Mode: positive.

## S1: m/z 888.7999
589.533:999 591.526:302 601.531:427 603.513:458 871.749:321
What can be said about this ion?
Ion formula C56H106NO6+; adduct and structure open. RT = 27.8 min

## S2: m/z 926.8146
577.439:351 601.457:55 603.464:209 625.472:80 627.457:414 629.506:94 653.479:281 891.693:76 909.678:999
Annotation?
Tentative composition C59H108NO6+. This scan alone may not settle the call. Some main peaks are unassigned, so the spectrum may be mixed. RT = 27.9 min

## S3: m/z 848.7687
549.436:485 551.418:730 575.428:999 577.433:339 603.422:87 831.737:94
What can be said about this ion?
Ion formula C53H102NO6+; adduct and structure open. This scan alone may not settle the call. Some main peaks are unassigned, so the spectrum may be mixed. RT = 27.9 min

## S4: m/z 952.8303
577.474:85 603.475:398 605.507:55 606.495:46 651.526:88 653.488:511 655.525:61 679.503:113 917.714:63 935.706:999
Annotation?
Ion formula C61H110NO6+; adduct and structure open. This scan alone may not settle the call. Some main peaks are unassigned, so the spectrum may be mixed. RT = 27.9 min

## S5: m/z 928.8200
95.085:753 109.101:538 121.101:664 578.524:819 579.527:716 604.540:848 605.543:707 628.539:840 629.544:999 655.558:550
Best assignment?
Ion formula C59H108NO6+; adduct and structure open. Likely class: Glycerolipids. What was isolated is the M+2 isotope of that ion. Estimated probability 0.98. RT = 27.9 min

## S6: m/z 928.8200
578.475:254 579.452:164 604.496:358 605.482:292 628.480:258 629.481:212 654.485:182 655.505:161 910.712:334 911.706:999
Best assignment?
Tentative composition C59H108NO6+. What was isolated is the M+2 isotope of that ion. RT = 27.9 min

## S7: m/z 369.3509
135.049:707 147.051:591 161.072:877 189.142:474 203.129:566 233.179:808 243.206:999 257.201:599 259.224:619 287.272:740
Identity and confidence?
Tentative composition C27H45+. This scan alone may not settle the call. Some main peaks are unassigned, so the spectrum may be mixed. RT = 27.9 min

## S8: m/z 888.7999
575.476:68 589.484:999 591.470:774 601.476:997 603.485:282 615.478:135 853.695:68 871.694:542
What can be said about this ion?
Ion formula C56H106NO6+; adduct and structure open. This scan alone may not settle the call. Some main peaks are unassigned, so the spectrum may be mixed. RT = 28.0 min

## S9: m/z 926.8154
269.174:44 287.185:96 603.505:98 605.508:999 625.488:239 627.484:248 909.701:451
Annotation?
Tentative composition C59H108NO6+. RT = 28.0 min

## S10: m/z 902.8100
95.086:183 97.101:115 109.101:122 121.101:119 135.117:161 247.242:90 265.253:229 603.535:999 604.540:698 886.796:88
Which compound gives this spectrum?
Tentative composition C57H106NO6+. RT = 28.0 min

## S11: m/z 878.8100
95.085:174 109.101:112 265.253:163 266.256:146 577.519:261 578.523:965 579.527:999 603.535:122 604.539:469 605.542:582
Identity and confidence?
Tentative composition C55H106NO6+. What was isolated is the M+2 isotope of that ion. RT = 28.0 min

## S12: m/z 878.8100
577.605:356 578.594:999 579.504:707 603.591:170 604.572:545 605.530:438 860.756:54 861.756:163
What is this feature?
Tentative composition C55H106NO6+. What was isolated is the M+2 isotope of that ion. RT = 28.0 min

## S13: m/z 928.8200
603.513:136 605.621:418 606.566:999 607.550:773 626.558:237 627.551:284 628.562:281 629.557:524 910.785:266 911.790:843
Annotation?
Tentative composition C59H108NO6+. What was isolated is the M+2 isotope of that ion. RT = 28.0 min

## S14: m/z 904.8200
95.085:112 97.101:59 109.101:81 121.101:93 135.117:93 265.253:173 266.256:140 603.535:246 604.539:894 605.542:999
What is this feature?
Tentative composition C57H108NO6+. What was isolated is the M+2 isotope of that ion. RT = 28.0 min

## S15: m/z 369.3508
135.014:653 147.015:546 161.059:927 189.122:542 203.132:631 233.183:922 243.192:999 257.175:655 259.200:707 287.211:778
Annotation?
Ion formula C27H45+; adduct and structure open. This scan alone may not settle the call. Some main peaks are unassigned, so the spectrum may be mixed. RT = 28.1 min

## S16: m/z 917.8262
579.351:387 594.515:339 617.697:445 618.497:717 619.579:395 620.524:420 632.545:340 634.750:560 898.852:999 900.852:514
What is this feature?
Tentative composition C57H109N2O6+. This scan alone may not settle the call. RT = 28.1 min

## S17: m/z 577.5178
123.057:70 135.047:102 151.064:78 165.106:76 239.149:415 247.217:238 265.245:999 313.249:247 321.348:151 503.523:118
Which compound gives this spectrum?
Ion formula C37H69O4+; adduct and structure open. This scan alone may not settle the call. Some main peaks are unassigned, so the spectrum may be mixed. RT = 28.1 min

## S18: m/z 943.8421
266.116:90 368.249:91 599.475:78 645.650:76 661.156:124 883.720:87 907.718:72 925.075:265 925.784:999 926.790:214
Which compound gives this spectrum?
Tentative composition C59H111N2O6+. This ion alone may not settle the call. Some main peaks are unassigned, so the spectrum may be mixed. RT = 28.1 min

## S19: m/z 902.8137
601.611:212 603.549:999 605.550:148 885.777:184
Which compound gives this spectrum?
Ion formula C57H108NO6+; adduct and structure open. This scan alone may not settle the call. RT = 28.2 min

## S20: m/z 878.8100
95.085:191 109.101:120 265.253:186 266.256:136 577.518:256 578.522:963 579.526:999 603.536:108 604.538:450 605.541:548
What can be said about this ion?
Tentative composition C55H106NO6+. What was isolated is the M+2 isotope of that ion. RT = 28.2 min

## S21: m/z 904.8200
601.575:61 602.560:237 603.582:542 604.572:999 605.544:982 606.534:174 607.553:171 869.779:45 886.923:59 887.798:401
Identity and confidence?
Neutral losses: NH3 to 887.798. Tentative composition C57H108NO6+. What was isolated is the M+2 isotope of that ion. RT = 28.2 min

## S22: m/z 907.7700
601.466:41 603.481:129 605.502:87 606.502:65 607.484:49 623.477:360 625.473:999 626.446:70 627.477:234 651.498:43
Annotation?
Ion formula C57H104NaO6+; adduct and structure open. This scan alone may not settle the call. Some main peaks are unassigned, so the spectrum may be mixed. RT = 28.2 min

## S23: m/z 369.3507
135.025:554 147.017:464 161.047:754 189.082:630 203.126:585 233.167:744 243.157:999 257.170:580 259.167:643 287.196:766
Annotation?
Ion formula C27H45+; adduct and structure open. This scan alone may not settle the call. Some main peaks are unassigned, so the spectrum may be mixed. RT = 28.3 min

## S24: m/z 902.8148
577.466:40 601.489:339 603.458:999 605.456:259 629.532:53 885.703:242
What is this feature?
Tentative composition C57H108NO6+. Some main peaks are unassigned, so the spectrum may be mixed. RT = 28.3 min

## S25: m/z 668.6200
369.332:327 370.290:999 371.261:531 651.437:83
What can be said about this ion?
Tentative composition C41H82NO5+. This scan alone may not settle the call. Some main peaks are unassigned, so the spectrum may be mixed. RT = 28.3 min

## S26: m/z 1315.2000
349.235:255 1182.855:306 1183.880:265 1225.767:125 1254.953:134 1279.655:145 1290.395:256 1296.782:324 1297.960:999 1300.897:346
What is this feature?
Ion formula C90H156NO4+; adduct and structure open. This ion alone may not settle the call. Some main peaks are unassigned, so the spectrum may be mixed. RT = 28.4 min

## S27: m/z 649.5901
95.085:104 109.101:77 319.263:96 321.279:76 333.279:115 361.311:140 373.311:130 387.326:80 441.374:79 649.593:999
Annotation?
Tentatively the lipid CE 18:2 (C45H76O2, [M+H]+). Estimated probability 0.51. RT = 28.4 min

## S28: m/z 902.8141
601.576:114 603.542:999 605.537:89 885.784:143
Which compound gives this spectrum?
Tentative composition C57H108NO6+. Likely class: Glycerolipids. This scan alone may not settle the call. Estimated probability 0.89. RT = 28.5 min

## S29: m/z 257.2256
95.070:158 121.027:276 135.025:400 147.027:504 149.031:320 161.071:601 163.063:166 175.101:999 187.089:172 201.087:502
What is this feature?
Ion formula C19H29+; adduct and structure open. This scan alone may not settle the call. Some main peaks are unassigned, so the spectrum may be mixed. RT = 28.5 min

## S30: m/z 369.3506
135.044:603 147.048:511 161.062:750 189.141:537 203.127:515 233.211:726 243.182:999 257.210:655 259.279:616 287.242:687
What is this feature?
Ion formula C27H45+; adduct and structure open. This scan alone may not settle the call. Some main peaks are unassigned, so the spectrum may be mixed. RT = 28.5 min

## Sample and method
Species: Homo sapiens
MS platform: LTQ Velos ETD
Method: LC-MS/MS lipidomics, positive mode
Material: blood plasma
Clinical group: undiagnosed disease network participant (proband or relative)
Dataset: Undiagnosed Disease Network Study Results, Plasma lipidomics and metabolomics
